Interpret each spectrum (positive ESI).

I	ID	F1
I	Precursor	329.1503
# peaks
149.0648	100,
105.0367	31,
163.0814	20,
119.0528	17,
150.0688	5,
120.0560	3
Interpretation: Ion formula probably C14H27NaO5P+. Another ion of the same compound would help confirm this. Some main peaks are unassigned, so the spectrum may be mixed. RT = 383 s

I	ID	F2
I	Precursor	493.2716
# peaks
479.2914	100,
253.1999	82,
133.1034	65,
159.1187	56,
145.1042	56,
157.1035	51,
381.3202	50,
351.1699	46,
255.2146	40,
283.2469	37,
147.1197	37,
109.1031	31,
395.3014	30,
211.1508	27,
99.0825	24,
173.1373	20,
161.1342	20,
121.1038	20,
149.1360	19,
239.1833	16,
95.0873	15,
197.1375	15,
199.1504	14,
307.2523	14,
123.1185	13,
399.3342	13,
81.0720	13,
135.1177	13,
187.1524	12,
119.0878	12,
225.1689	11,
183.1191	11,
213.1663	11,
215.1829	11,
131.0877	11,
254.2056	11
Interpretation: Low-mass fragments fit 135.1177 C10H15+, 123.1185 C9H15+, 95.0873 C7H11+. Formula: undetermined. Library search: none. RT = 269 s

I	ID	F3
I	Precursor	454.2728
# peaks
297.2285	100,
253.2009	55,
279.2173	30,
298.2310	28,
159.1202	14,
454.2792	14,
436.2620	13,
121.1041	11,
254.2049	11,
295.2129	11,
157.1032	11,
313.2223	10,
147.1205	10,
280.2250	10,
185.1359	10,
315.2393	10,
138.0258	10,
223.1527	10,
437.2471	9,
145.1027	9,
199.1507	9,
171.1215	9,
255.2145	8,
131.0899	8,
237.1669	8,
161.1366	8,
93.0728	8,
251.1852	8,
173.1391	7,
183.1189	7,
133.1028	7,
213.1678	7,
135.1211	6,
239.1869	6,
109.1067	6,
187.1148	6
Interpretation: Losses from the precursor: H2O to 436.2620. Tentative formulas, best first: C23H40N3O4S+ 0.52. The first would be C23H39N3O4S as [M+H]+. Assuming C23H40N3O4S+: fragment formulas: 437.2471 C23H37N2O4S+, 436.2620 C23H38N3O3S+, 313.2223 C18H33O2S+, 279.2173 C18H31S+, 255.2145 C16H31S+, 253.2009 C16H29S+, 251.1852 C16H27S+, 237.1669 C15H25S+, 223.1527 C14H23S+, 213.1678 C13H25S+, 199.1507 C12H23S+, 187.1148 C10H19OS+, 185.1359 C11H21S+, 171.1215 C10H19S+, 161.1366 C9H21S+, 159.1202 C9H19S+, 157.1032 C9H17S+, 147.1205 C8H19S+, 131.0899 C7H15S+. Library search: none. RT = 249 s

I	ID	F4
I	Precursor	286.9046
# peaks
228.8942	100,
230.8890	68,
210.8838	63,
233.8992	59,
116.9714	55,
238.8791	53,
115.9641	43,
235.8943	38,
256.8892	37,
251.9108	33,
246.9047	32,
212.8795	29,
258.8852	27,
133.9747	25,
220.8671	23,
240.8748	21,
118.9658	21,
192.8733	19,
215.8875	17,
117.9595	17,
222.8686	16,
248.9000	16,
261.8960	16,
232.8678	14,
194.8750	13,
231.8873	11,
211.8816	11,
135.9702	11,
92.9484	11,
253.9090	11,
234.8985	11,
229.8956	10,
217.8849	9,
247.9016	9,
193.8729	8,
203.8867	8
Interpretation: Reads as inorganic or metal-containing ion. RT = 623 s

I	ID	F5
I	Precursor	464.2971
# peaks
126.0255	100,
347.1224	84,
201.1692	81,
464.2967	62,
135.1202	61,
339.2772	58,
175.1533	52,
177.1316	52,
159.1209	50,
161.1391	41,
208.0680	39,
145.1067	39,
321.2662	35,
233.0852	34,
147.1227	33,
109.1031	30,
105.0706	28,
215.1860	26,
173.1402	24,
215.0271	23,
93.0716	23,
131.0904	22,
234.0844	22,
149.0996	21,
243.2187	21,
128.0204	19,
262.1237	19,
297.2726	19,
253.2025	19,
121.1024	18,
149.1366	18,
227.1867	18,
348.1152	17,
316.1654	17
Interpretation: Low-mass fragments fit 161.1391 C6H17N4O+, 121.1024 C9H13+, 109.1031 C8H13+, 93.0716 C7H9+. Formula: undetermined. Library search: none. RT = 322 s

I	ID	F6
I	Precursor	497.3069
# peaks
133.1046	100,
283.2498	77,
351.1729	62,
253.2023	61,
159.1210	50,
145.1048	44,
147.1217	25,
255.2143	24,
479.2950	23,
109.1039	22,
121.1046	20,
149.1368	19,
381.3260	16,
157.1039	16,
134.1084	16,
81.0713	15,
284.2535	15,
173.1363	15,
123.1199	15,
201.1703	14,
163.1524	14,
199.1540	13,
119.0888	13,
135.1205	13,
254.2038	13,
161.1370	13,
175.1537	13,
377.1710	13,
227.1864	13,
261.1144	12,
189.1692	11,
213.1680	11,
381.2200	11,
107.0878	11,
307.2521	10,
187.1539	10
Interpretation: Losses from the precursor: H2O to 479.2950. Low-mass fragments fit 81.0713 C6H9+. Tentative formulas, best first: C26H45N2O5S+ 0.12. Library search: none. RT = 296 s

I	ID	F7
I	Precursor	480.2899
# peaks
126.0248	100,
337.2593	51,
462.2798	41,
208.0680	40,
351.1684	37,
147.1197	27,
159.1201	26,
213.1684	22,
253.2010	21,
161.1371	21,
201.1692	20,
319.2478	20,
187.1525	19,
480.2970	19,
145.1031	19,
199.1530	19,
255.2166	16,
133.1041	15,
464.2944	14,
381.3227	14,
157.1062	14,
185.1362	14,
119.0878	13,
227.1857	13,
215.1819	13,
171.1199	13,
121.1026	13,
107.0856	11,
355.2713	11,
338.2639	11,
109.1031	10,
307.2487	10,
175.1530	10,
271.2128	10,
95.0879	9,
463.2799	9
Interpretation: Losses from the precursor: H2O to 462.2798. Low-mass fragments fit 121.1026 C9H13+. Tentative formulas, best first: C25H42N3O4S+ 0.29. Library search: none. RT = 263 s

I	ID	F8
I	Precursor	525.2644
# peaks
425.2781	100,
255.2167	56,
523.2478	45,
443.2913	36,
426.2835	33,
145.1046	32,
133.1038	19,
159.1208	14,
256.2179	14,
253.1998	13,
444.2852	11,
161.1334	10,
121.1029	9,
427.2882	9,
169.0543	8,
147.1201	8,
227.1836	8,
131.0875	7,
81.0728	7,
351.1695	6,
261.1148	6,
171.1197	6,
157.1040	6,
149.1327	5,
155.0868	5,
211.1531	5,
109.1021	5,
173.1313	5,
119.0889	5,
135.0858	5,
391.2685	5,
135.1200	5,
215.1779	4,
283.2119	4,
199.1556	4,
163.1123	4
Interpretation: Low-mass fragments fit 121.1029 C9H13+, 109.1021 C8H13+. Tentative formulas, best first: C26H41N2O7S+ 0.08. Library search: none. RT = 272 s

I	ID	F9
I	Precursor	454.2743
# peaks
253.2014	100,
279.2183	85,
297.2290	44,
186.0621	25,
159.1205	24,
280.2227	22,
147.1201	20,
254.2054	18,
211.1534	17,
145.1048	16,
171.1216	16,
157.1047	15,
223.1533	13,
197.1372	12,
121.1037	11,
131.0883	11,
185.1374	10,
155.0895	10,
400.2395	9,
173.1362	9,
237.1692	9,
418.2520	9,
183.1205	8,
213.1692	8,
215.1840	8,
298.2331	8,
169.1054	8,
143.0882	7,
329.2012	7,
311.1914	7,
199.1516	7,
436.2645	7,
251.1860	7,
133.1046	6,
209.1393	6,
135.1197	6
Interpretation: Tentative formulas, best first: C23H40N3O4S+ 0.58. The first would be C23H39N3O4S as [M+H]+. Assuming C23H40N3O4S+: fragments: 436.2645 C23H38N3O3S+, 418.2520 C23H36N3O2S+, 400.2395 C23H34N3OS+, 253.2014 C16H29S+, 237.1692 C15H25S+, 223.1533 C14H23S+, 215.1840 C13H27S+, 213.1692 C13H25S+, 211.1534 C13H23S+, 199.1516 C12H23S+, 197.1372 C12H21S+, 185.1374 C11H21S+, 183.1205 C11H19S+, 173.1362 C10H21S+, 171.1216 C10H19S+, 169.1054 C10H17S+, 159.1205 C9H19S+, 157.1047 C9H17S+, 155.0895 C9H15S+, 147.1201 C8H19S+, 145.1048 C8H17S+, 143.0882 C8H15S+, 133.1046 C7H17S+, 131.0883 C7H15S+. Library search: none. RT = 275 s

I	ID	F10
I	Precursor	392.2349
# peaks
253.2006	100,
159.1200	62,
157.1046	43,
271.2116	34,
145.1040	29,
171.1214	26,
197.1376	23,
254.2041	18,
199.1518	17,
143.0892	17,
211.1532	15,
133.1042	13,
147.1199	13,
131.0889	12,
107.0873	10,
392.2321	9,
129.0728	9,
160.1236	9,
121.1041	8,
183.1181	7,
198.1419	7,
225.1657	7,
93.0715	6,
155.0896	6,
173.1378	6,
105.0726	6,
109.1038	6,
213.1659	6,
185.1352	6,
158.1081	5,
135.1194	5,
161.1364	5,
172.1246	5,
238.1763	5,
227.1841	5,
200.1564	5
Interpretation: Low-mass fragments fit 107.0873 C8H11+, 93.0715 C7H9+. Formula: undetermined. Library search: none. RT = 242 s

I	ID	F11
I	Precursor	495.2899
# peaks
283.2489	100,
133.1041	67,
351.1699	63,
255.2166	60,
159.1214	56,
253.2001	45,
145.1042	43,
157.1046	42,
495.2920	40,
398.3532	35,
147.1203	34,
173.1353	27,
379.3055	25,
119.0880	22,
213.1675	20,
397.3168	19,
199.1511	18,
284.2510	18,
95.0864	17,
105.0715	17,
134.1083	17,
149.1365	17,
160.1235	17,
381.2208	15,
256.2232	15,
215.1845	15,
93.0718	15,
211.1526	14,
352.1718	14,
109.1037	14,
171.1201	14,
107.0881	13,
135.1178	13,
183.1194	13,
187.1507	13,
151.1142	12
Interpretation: Low-mass fragments fit 135.1178 C10H15+, 95.0864 C7H11+. Tentative formulas, best first: C26H43N2O5S+ 0.15. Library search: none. RT = 242 s

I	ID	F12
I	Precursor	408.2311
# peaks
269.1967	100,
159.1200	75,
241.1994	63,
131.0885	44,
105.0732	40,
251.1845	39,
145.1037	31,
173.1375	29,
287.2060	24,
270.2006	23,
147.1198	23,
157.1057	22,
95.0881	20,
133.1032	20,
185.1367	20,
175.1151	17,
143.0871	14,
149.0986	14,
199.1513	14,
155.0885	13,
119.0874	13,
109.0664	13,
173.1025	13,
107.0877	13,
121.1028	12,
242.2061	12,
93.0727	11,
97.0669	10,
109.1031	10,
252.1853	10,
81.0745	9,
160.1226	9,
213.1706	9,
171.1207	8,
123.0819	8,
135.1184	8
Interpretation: Low-mass fragments fit 135.1184 C10H15+, 121.1028 C9H13+, 109.0664 C7H9O+. Tentative formulas, best first: C21H34N3O3S+ 0.10. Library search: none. RT = 239 s

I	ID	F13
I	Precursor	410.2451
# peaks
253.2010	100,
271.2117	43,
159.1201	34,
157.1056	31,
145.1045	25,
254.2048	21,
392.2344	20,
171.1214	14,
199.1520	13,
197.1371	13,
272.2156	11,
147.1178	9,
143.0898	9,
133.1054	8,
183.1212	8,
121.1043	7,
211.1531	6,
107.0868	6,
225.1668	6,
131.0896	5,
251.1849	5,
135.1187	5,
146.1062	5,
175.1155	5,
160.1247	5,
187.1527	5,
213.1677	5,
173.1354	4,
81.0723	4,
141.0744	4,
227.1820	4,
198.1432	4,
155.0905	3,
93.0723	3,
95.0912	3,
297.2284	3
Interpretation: Losses from the precursor: H2O to 392.2344. Low-mass fragments fit 107.0868 C8H11+. Tentative formulas, best first: C21H36N3O3S+ 0.21. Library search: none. RT = 243 s

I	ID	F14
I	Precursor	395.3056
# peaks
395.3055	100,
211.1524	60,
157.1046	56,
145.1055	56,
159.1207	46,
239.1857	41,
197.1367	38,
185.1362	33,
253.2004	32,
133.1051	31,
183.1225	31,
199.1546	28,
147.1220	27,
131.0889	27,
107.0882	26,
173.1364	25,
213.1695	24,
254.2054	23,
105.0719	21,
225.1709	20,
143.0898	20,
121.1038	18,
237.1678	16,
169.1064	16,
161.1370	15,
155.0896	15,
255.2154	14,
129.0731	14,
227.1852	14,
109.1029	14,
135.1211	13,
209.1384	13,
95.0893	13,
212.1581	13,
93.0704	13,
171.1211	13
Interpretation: Low-mass fragments fit 109.1029 C8H13+, 93.0704 C7H9+. Formula: undetermined. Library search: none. RT = 302 s

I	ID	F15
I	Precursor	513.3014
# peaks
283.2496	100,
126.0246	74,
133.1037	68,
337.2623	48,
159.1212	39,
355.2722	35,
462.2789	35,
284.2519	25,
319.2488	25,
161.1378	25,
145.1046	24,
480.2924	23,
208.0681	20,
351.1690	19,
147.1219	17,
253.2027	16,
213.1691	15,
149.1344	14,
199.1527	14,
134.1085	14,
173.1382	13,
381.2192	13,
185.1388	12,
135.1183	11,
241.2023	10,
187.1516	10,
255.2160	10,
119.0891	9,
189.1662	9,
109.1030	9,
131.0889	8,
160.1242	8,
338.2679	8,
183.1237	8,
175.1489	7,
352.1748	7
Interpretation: Low-mass fragments fit 135.1183 C10H15+, 109.1030 C8H13+. Formula: undetermined. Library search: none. RT = 257 s

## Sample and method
Sample origin: Homo sapiens
Instrument: maXis
Preparation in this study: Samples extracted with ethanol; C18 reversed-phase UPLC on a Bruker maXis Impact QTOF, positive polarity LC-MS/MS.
Sample metadata: clinical group: healthy late preterm infant; method: C18 RP-UPLC maXis Impact positive mode; material: feces
Tags: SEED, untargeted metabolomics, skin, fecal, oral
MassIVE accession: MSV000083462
